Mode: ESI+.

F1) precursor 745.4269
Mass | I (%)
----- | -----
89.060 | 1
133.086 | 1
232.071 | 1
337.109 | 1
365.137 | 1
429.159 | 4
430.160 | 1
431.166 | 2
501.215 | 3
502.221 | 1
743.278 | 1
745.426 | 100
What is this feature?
Tentatively HO-PEG16-OH, OCCOCCOCCOCCOCCOCCOCCOCCOCCOCCOCCOCCOCCOCCOCCOCCO (C32H66O17, [M+Na]+). This ion alone may not settle the call. (p = 0.50). Elutes at 3.6 min.
Peak formulas, by exact mass: 89.060: C4H9O2+; 133.086: C6H13O3+; 429.159: C14H30NaO13+; 501.215: C18H38NaO14+; 745.426: precursor

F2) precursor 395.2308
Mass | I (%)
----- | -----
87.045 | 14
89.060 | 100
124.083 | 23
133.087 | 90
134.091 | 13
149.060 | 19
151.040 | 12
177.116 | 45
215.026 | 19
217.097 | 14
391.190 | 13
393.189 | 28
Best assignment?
Fragments with one fitting formula: 89.060 C4H9O2+, 87.045 C4H7O2+. Elutes at 3.6 min.

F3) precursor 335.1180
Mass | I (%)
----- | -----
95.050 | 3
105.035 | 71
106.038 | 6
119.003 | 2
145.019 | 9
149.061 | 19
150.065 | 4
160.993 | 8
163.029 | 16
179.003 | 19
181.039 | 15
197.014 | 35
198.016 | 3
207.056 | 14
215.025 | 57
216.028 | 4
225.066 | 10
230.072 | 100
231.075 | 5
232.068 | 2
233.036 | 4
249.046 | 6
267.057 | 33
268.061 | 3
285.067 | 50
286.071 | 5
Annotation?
Candidate ion formulas, none certain: C15H19N4O3S+, score 0.47. Losses from the precursor: C5H8 to 267.057. Elutes at 3.7 min.

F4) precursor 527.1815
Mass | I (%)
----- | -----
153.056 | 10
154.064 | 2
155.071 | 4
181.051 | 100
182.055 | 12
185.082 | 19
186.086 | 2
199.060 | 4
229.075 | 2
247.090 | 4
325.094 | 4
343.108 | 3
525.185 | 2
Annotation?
[M+H]+ of C24H30O13; a weak lead is COc1cc(C(=O)OCC2OC(Oc3cc(OC)c(OC)c(OC)c3)C(O)C(O)C2O)cc(OC)c1O or something close to it. Likely class: Tannins. (p = 0.53). Elutes at 3.7 min.
Peak formulas, by exact mass: 153.056: C8H9O3+; 155.071: C8H11O3+; 181.051: C9H9O4+; 185.082: C9H13O4+; 325.094: C15H17O8+
Chance of each structure for C24H30O13 [M+H]+: COc1cc(C(=O)OCC2OC(Oc3cc(OC)c(OC)c(OC)c3)C(O)C(O)C2O)cc(OC)c1O (12%); COc1cc(OC)c(OC2OC(COC(=O)c3cc(OC)c(O)c(OC)c3)C(O)C(O)C2O)c(OC)c1 (in silico) (4%); not listed (84%)

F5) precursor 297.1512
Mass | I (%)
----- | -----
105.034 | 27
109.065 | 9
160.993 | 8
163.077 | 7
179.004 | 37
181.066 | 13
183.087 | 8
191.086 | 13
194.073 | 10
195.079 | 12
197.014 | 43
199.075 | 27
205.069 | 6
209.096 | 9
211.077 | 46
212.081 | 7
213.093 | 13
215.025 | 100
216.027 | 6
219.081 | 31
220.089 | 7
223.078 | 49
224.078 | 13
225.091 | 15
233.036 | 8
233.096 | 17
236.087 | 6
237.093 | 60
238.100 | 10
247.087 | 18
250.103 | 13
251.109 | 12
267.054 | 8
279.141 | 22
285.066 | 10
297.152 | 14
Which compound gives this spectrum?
Likely formula C19H20O3 ([M+H]+, ion C19H21O3+). (p = 0.91). Elutes at 3.8 min.
Peak formulas, by exact mass: 105.034: C7H5O+ (C12H16O2 lost); 109.065: C7H9O+ (C12H12O2 lost); 163.077: C10H11O2+ (C9H10O lost); 181.066: C13H9O+ (C6H12O2 lost); 191.086: C15H11+ (C4H10O3 lost); 195.079: C14H11O+ (C5H10O2 lost); 199.075: C13H11O2+ (C6H10O lost); 209.096: C15H13O+ (C4H8O2 lost); 211.077: C14H11O2+ (C5H10O lost); 213.093: C14H13O2+ (C5H8O lost); 219.081: C16H11O+ (C3H10O2 lost); 223.078: C15H11O2+ (C4H10O lost); 225.091: C15H13O2+ (C4H8O lost); 233.096: C17H13O+ (C2H8O2 lost); 237.093: C16H13O2+ (C3H8O lost); 251.109: C17H15O2+ (C2H6O lost); 279.141: C19H19O2+ (H2O lost); 297.152: precursor
Chance of each structure: acerogenin E, O=C1CCCCc2ccc(O)c(c2)-c2cc(ccc2O)CC1 as [M+H]+ (9%); Oc1ccc2cc1-c1cc(ccc1O)CCC(O)CC(O)CC2 as [M+H-H2O]+ (4%); not listed (87%)

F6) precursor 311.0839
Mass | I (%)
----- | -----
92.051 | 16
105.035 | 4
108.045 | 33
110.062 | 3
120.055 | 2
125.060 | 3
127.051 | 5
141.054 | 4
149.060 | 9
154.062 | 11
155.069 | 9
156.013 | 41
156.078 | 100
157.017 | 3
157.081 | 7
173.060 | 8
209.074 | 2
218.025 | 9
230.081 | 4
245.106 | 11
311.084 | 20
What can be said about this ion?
Tentatively Sulfadimethoxine, COc1cc(NS(=O)(=O)c2ccc(N)cc2)nc(OC)n1 (C12H14N4O4S, [M+H]+). This scan alone may not settle the call. (p = 0.63). Elutes at 3.8 min.
Peak formulas, by exact mass: 92.051: C6H6N+; 108.045: C6H6NO+; 127.051: C5H7N2O2+ (C7H8N2O2S lost); 149.060: C9H9O2+ (C3H6N4O2S lost); 154.062: C6H8N3O2+ (C6H7NO2S lost); 156.013: C6H6NO2S+ (C6H9N3O2 lost); 245.106: C12H13N4O2+ (H2O2S lost); 311.084: precursor
Chance of each structure for C12H14N4O4S [M+H]+: Sulfadimethoxine, COc1cc(NS(=O)(=O)c2ccc(N)cc2)nc(OC)n1 (63%); sulphamoprine, COc1cc(OC)nc(NS(=O)(=O)c2ccc(N)cc2)n1 (7%); Sulfadoxine, COc1ncnc(NS(=O)(=O)c2ccc(N)cc2)c1OC (4%); not listed (26%)

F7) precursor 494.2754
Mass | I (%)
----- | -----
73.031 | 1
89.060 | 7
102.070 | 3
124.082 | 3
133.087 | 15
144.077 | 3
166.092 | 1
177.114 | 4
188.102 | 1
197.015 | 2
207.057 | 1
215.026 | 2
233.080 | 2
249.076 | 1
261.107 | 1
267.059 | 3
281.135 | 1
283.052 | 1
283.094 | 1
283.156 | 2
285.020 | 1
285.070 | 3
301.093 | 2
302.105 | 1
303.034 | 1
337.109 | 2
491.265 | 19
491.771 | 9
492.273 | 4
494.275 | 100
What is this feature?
Ion formula probably C24H41NNaO8+. This ion alone may not settle the call. Elutes at 3.9 min.

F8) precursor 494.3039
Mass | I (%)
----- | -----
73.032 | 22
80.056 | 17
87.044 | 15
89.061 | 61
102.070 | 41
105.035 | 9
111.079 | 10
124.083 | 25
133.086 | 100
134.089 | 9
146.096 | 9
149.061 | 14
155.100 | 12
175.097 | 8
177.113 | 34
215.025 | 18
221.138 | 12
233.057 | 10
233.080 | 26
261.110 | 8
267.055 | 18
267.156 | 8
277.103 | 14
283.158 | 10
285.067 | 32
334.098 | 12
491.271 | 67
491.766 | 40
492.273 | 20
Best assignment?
Fragments with one fitting formula: 89.061 C4H9O2+, 87.044 C4H7O2+. Elutes at 3.9 min.

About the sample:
Organism: Homo sapiens
Acquired on: maXis
Preparation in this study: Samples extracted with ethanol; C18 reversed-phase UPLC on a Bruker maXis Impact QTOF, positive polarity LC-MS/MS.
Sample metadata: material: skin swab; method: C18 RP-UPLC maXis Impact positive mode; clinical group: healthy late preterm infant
